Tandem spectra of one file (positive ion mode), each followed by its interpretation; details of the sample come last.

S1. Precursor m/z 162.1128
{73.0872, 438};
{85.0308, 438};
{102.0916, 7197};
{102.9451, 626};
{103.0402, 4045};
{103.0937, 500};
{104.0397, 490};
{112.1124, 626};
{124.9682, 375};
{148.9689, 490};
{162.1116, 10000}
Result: Likely formula C7H16NO3 ([M]+, ion C7H16NO3+). This scan alone may not settle the call. Elutes at 0.3 min.
Candidates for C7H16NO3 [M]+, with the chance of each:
CC(=O)OC(O)C[N+](C)(C)C (in silico) 0.12
Carnitine, C[N+](C)(C)CC(O)CC(=O)O 0.10
(2-hydroxy-3-methoxy-3-oxopropyl)-trimethylazanium, COC(=O)C(O)C[N+](C)(C)C 0.06
not listed 0.72
Peaks:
102.0916 C5H12NO+
162.1116 precursor

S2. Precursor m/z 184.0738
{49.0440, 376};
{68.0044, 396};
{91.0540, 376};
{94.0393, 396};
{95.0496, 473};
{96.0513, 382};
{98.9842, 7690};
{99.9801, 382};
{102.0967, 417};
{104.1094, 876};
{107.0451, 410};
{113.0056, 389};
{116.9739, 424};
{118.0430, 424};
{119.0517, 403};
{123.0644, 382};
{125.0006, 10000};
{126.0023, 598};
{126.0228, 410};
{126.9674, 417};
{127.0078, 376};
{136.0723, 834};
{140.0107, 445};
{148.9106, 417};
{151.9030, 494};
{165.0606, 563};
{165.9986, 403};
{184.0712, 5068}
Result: The ion is C5H15NO4P+. This scan alone may not settle the call. Elutes at 0.3 min.
Peaks:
98.9842 H4O4P+
125.0006 C2H6O4P+
140.0107 C2H7NO4P+
184.0712 precursor

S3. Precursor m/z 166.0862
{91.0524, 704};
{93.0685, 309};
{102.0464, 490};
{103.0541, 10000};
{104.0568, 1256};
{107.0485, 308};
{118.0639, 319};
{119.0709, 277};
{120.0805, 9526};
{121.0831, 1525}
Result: Tentatively Phenylalanine, NC(Cc1ccccc1)C(=O)O (C9H11NO2, [M+H]+). Elutes at 0.5 min.
Candidates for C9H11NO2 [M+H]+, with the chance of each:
Phenylalanine, NC(Cc1ccccc1)C(=O)O 0.67
not listed 0.33
Peaks:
103.0541 C8H7+
120.0805 C8H10N+

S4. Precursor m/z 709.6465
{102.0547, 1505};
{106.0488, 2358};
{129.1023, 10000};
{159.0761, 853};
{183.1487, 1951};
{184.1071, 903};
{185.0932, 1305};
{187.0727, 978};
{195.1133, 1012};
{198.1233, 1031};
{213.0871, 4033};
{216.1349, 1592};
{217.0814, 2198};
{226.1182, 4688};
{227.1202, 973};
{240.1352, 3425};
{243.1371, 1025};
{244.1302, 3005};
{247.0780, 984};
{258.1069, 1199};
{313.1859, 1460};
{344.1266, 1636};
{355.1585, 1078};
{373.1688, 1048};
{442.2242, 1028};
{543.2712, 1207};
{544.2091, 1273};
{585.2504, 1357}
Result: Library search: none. Tentative formulas, best first: C43H85N2O5+, score 0.10. Low-mass fragments fit 106.0488 C3H8NO3+, 102.0547 C4H8NO2+. Elutes at 3.8 min.

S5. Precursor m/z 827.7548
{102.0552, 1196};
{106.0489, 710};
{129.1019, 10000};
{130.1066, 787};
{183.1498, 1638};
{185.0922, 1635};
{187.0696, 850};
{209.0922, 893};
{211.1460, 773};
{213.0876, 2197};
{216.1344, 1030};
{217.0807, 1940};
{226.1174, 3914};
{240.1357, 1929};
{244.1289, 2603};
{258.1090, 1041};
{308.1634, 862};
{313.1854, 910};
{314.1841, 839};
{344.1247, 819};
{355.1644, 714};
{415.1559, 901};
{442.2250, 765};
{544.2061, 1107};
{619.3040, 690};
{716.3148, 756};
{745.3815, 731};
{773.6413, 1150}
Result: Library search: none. Formula: undetermined. Low-mass fragments fit 106.0489 C3H8NO3+, 102.0552 C4H8NO2+. Elutes at 3.8 min.

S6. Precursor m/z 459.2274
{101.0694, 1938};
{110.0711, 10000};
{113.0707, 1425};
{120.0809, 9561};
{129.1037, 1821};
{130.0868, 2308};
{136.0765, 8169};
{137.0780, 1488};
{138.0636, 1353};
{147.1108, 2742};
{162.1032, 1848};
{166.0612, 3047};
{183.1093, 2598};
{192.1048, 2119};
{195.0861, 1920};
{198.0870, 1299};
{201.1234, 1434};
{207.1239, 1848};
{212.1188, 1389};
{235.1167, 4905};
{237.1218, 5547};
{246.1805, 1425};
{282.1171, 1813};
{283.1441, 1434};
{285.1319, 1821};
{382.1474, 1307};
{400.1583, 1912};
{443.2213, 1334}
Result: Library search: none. Formula: undetermined. Low-mass fragments fit 136.0765 C8H10NO+, 130.0868 C6H12NO2+, 120.0809 C8H10N+, 113.0707 C5H9N2O+, 101.0694 C4H9N2O+. Elutes at 4.2 min.

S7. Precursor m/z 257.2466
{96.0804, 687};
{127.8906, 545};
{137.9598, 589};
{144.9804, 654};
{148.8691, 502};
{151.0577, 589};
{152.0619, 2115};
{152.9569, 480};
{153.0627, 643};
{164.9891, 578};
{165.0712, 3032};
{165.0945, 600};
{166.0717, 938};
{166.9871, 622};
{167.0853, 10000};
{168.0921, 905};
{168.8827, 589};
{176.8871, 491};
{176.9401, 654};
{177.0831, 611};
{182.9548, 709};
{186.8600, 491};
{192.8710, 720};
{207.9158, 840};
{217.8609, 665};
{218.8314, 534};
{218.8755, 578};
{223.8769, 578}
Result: Best ion formula, uncertain: C16H33O2+. Much of the strong signal is not assigned to this ion. Elutes at 5.4 min.

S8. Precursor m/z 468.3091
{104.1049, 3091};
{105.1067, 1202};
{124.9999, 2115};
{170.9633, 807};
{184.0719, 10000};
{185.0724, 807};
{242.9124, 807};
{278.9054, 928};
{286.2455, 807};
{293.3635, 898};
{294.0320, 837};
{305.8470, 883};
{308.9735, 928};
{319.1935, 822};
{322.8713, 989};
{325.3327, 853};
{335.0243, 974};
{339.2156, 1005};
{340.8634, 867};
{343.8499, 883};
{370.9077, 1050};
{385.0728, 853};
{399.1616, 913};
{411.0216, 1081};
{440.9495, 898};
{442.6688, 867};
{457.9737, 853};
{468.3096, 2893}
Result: Best ion formula, uncertain: C22H47NO7P+. Elutes at 7.9 min.
Peaks:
124.9999 C2H6O4P+
184.0719 C5H15NO4P+
468.3096 precursor

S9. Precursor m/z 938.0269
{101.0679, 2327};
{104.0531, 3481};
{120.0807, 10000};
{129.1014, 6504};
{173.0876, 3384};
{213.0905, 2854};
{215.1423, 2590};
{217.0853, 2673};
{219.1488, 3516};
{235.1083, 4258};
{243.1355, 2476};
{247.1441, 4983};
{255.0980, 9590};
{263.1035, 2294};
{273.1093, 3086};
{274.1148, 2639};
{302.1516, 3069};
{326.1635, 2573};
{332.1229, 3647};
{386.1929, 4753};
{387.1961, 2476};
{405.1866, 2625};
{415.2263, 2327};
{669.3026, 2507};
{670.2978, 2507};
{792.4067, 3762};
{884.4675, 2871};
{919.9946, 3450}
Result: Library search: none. Formula: undetermined. Low-mass fragments fit 120.0807 C8H10N+. Elutes at 8.2 min.

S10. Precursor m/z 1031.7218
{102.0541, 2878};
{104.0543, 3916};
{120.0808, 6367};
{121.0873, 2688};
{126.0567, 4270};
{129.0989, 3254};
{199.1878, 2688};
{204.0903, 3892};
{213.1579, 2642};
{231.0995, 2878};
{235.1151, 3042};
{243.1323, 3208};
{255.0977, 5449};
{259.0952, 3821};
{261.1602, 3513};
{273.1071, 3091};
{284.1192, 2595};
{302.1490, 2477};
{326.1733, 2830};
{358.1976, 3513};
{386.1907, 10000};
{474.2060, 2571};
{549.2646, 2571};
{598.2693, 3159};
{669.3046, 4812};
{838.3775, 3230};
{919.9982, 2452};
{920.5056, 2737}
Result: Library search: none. Formula: undetermined. Low-mass fragments fit 120.0808 C8H10N+, 102.0541 C4H8NO2+. Elutes at 8.3 min.

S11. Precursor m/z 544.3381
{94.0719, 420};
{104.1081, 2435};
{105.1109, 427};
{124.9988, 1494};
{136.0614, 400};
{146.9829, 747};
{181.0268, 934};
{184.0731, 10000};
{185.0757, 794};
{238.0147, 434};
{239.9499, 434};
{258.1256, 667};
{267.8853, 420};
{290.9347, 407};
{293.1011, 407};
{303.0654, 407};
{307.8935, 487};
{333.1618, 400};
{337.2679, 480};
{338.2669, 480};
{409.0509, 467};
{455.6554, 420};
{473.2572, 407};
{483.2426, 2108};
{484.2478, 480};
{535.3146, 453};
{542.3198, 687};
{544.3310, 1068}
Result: A weak lead: LPC 20:4, C28H50NO7P, [M+H]+. Elutes at 8.5 min.
Peaks:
124.9988 C2H6O4P+
136.0614 C4H10NO4+
146.9829 C4H4O4P+
184.0731 C5H15NO4P+
338.2669 C20H36NO3+

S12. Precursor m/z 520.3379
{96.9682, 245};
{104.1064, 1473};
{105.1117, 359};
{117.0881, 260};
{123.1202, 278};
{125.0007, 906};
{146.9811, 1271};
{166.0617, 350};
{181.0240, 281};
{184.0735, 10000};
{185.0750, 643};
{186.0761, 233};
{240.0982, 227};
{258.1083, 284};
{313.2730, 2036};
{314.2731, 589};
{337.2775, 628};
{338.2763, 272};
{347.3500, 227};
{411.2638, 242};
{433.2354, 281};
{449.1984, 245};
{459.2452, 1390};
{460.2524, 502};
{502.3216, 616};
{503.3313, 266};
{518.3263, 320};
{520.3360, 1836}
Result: Likely formula C26H50NO7P ([M+H]+, ion C26H51NO7P+). Likely class: Glycerophospholipids. Elutes at 8.5 min.
Peaks:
104.1064 C5H14NO+
125.0007 C2H6O4P+
184.0735 C5H15NO4P+
313.2730 C19H37O3+
520.3360 precursor

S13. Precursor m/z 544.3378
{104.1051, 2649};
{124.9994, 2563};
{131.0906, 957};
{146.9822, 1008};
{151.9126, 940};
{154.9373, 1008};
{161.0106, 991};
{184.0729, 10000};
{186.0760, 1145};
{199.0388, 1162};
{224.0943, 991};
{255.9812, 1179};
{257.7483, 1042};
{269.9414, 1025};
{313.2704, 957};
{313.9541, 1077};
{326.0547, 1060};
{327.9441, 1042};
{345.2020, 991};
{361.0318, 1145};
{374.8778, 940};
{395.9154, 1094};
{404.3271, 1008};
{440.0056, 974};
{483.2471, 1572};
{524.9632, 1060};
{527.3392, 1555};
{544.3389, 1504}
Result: Best ion formula, uncertain: C28H51NO7P+. Elutes at 8.5 min.
Peaks:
124.9994 C2H6O4P+
154.9373 CO7P+
184.0729 C5H15NO4P+
199.0388 C12H7O3+
313.2704 C19H37O3+
345.2020 C14H34O7P+
404.3271 C22H47NO3P+
544.3389 precursor

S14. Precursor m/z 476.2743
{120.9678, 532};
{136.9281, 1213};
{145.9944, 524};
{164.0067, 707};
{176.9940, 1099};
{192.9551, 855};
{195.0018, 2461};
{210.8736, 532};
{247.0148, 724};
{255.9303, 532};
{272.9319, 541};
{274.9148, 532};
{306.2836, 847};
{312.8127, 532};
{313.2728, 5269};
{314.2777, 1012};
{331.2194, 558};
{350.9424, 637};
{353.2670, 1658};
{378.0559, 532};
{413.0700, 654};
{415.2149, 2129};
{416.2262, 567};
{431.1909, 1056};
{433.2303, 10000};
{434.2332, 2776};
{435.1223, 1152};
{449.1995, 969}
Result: Likely the lipid LPE 16:0 (C21H44NO7P, [M+Na]+). This scan alone may not settle the call. Elutes at 8.6 min.
Peaks:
120.9678 C2H2O4P+
164.0067 C2H8NNaO4P+
195.0018 C3H9NaO6P+
313.2728 C19H37O3+
353.2670 C19H38NaO4+
433.2303 C19H39NaO7P+

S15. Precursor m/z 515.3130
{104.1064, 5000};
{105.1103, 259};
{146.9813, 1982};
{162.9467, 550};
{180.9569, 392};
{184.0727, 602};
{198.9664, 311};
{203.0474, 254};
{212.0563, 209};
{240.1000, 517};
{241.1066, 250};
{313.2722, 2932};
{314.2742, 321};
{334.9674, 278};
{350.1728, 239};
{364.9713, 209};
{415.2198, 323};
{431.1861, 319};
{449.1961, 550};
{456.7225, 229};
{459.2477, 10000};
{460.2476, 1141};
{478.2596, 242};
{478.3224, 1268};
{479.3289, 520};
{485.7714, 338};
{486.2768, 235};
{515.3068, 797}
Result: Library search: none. Formula: undetermined. Losses from the precursor: C4H8 to 459.2477. Low-mass fragments fit 104.1064 C5H14NO+. Elutes at 8.7 min.

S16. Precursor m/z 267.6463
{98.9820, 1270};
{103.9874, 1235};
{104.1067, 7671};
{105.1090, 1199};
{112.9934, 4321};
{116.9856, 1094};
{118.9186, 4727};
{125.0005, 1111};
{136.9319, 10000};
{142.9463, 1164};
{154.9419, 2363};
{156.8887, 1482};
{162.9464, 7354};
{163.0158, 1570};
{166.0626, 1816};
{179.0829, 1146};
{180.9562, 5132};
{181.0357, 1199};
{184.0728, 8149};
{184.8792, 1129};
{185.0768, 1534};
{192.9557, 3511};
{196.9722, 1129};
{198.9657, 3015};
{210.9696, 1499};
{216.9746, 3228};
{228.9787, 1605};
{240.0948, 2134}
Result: Likely inorganic or metal-containing ion. This scan alone may not settle the call. Elutes at 8.7 min.

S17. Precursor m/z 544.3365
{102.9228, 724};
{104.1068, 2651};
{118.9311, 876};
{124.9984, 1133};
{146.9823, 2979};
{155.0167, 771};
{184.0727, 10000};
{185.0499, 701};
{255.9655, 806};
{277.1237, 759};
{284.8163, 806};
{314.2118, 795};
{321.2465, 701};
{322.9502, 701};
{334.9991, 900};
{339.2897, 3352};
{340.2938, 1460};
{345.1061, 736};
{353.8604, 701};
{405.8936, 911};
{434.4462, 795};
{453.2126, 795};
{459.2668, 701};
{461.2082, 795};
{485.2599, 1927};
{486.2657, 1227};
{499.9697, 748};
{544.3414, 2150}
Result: A weak lead: LPC 20:4, C28H50NO7P, [M+H]+. Elutes at 8.8 min.
Peaks:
104.1068 C5H14NO+
124.9984 C2H6O4P+
184.0727 C5H15NO4P+
277.1237 C19H17O2+
339.2897 C21H39O3+
345.1061 C15H22O7P+
459.2668 C27H40O4P+
544.3414 precursor

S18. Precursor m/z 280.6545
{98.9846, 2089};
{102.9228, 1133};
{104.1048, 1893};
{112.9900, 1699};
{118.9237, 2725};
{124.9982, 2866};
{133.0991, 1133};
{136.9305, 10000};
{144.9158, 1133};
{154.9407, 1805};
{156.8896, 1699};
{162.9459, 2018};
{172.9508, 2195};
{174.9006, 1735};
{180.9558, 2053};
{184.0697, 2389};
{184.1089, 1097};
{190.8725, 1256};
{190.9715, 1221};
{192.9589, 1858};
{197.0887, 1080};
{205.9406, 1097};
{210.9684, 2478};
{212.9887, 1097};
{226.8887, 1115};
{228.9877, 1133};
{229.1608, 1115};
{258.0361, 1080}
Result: Likely inorganic or metal-containing ion. This scan alone may not settle the call. Elutes at 8.8 min.

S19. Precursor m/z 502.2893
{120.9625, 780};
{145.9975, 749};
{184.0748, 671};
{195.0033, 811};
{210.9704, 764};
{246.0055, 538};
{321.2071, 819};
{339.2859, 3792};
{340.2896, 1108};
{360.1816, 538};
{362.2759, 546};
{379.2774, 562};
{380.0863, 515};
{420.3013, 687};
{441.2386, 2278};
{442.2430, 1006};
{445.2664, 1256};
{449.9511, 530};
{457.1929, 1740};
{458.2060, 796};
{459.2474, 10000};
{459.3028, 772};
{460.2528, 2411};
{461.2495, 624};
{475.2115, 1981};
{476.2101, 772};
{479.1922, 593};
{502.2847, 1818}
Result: Likely formula C23H46NO7P ([M+Na]+, ion C23H46NNaO7P+). Elutes at 8.8 min.
Peaks:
145.9975 C2H6NNaO3P+
184.0748 C12H10NO+
441.2386 C21H39NaO6P+
459.2474 C21H41NaO7P+
502.2847 precursor

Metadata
Sample origin: Homo sapiens
MS platform: maXis
Study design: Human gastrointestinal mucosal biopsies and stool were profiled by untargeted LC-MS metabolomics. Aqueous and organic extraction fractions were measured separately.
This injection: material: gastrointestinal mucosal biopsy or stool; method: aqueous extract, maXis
Study: Human dataset
